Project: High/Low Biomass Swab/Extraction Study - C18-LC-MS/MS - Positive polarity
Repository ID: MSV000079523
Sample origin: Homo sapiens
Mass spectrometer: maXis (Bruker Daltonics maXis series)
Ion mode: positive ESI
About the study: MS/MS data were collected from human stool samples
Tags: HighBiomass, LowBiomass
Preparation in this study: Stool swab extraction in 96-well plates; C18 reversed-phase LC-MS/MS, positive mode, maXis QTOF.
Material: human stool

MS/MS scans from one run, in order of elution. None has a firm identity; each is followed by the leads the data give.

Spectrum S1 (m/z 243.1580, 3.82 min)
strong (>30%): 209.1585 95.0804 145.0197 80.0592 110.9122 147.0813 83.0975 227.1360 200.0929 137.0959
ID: Best ion formula, uncertain: C13H23O4+. This scan alone may not settle the call. Some main peaks are unassigned, so the spectrum may be mixed.

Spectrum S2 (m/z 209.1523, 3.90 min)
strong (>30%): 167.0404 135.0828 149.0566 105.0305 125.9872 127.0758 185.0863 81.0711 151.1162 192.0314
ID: Best ion formula, uncertain: C13H21O2+. This scan alone may not settle the call. Some main peaks are unassigned, so the spectrum may be mixed.

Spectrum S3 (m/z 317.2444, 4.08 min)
strong (>30%): 212.2014 [C13H26NO+ (C3H7NO3 lost)] 213.2050
medium (5-30%): 198.1847 [C12H24NO+ (C4H9NO3 lost)] 315.2637 149.0582 214.2042
weak (<5%): 150.0620 199.1898 105.0323 95.0872
ID: Best ion formula, uncertain: C16H33N2O4+. Confidence 0.69.

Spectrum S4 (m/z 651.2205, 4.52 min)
strong (>30%): 337.1054
medium (5-30%): 338.1095 649.3643 221.1385 307.1922 [C18H27O4+] 481.2725 465.2953 184.0763 333.1693 634.0551
ID: Best ion formula, uncertain: C36H36NaO10+. Another ion of the same compound would help confirm this. Confidence 0.68.

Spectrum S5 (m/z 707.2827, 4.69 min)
strong (>30%): 365.1359
medium (5-30%): 338.1153 251.0617 366.1390 594.2917 704.5273 343.2270 365.1833 [C16H29O9+] 161.0127 161.1212
ID: Best ion formula, uncertain: C40H44NaO10+. Another ion of the same compound would help confirm this. Confidence 0.53.

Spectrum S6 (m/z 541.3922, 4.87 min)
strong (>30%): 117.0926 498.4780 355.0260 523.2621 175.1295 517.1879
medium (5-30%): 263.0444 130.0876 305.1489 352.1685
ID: Best ion formula, uncertain: C27H57O10+. This scan alone may not settle the call. Some main peaks are unassigned, so the spectrum may be mixed.

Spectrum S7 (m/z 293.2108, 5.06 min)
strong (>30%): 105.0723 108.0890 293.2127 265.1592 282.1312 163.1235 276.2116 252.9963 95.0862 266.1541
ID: Ion formula C18H29O3+; adduct and structure open. This scan alone may not settle the call. Some main peaks are unassigned, so the spectrum may be mixed.

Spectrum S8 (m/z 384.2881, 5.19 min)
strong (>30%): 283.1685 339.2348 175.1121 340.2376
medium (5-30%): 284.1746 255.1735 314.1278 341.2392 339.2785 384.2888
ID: Ranked ion formulas (unconfirmed): C25H38NO2+ (score 0.23, explains 55%).

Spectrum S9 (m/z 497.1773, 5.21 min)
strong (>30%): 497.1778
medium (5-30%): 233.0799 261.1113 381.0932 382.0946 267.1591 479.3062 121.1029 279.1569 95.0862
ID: Fragments with one fitting formula: 95.0862 C7H11+.

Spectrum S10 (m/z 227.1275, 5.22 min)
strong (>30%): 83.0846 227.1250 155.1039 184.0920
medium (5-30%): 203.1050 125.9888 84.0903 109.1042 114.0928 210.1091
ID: Best ion formula, uncertain: C12H19O4+. This scan alone may not settle the call. Some main peaks are unassigned, so the spectrum may be mixed.

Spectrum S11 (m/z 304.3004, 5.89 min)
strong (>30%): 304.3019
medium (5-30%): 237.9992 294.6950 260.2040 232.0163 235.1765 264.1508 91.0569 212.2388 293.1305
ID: Best ion formula, uncertain: C21H38N+. Some main peaks are unassigned, so the spectrum may be mixed.

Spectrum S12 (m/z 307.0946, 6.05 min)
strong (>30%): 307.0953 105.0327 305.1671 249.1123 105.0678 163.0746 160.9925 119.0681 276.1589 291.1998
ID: Best ion formula, uncertain: C17H16NaO4+. Some main peaks are unassigned, so the spectrum may be mixed.

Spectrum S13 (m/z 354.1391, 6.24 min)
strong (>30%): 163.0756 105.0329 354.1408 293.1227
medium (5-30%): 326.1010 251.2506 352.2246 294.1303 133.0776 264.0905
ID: Unknown.

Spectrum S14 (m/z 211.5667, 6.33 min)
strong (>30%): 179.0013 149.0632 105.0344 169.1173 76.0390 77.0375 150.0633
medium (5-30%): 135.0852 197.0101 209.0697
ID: Unknown.

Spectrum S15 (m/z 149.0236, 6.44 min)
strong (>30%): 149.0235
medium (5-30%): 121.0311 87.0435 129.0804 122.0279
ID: Ion formula C8H5O3+; adduct and structure open. This scan alone may not settle the call.

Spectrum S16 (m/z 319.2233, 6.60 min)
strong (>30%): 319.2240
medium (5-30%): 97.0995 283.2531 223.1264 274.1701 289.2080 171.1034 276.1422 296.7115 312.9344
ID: Best ion formula, uncertain: C18H32NaO3+. Another ion of the same compound would help confirm this.

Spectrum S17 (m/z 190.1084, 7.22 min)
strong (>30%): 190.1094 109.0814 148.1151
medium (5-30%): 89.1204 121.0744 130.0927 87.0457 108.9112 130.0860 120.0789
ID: Best ion formula, uncertain: C8H16NO4+. This scan alone may not settle the call.

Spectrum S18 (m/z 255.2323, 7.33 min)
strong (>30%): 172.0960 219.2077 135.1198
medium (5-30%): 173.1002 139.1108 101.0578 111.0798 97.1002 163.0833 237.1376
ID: Fragments with one fitting formula: 97.1002 C7H13+.

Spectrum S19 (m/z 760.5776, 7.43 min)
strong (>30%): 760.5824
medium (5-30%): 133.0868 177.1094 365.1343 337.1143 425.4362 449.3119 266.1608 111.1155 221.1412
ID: Best ion formula, uncertain: C38H82NO13+. This scan alone may not settle the call.

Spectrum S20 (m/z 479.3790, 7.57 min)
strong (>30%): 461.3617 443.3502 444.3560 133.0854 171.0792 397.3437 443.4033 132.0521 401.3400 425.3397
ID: Best ion formula, uncertain: C29H51O5+. This scan alone may not settle the call.

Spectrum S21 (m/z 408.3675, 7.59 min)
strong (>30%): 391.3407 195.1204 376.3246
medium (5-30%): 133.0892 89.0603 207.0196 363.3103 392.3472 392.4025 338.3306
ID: Ion formula C22H50NO5+; adduct and structure open. This scan alone may not settle the call. Some main peaks are unassigned, so the spectrum may be mixed.

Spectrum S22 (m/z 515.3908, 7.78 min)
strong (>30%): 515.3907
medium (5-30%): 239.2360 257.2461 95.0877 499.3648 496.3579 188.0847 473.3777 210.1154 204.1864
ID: Precursor loses C2H2O to 473.3777.

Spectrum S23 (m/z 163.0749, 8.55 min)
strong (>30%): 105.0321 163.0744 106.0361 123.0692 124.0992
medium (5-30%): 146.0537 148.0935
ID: Best ion formula, uncertain: C10H11O2+. This scan alone may not settle the call.

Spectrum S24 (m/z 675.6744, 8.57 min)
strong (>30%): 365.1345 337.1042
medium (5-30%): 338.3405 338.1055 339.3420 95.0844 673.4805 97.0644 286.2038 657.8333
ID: Best ion formula, uncertain: C44H87N2O2+. This scan alone may not settle the call.

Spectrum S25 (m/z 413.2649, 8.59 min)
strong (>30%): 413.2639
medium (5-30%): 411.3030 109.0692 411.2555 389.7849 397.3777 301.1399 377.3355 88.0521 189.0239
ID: Ion formula C24H38NaO4+; adduct and structure open. Another ion of the same compound would help confirm this. Some main peaks are unassigned, so the spectrum may be mixed.

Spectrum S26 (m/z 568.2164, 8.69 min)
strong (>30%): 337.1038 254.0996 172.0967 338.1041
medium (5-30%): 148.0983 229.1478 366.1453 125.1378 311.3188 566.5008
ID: No confident match or formula.

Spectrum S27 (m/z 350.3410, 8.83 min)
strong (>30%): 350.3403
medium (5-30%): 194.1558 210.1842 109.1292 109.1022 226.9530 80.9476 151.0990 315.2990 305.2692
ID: Fragments with one fitting formula: 109.1022 C8H13+.

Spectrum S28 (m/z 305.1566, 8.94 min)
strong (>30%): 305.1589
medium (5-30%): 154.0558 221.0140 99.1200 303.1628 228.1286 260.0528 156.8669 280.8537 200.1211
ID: Unknown.

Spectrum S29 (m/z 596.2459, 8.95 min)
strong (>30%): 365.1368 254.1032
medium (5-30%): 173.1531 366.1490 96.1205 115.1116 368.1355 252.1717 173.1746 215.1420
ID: Fragments with one fitting formula: 173.1746 C8H21N4+.

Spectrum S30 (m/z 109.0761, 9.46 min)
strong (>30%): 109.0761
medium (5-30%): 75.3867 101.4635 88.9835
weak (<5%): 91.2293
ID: Best ion formula, uncertain: C6H9N2+. This scan alone may not settle the call.

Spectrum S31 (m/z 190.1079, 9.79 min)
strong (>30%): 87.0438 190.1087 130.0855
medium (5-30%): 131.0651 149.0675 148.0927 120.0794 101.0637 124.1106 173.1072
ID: Best ion formula, uncertain: C8H16NO4+.

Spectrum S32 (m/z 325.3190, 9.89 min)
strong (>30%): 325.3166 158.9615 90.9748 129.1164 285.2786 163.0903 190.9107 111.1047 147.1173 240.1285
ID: No confident match or formula.
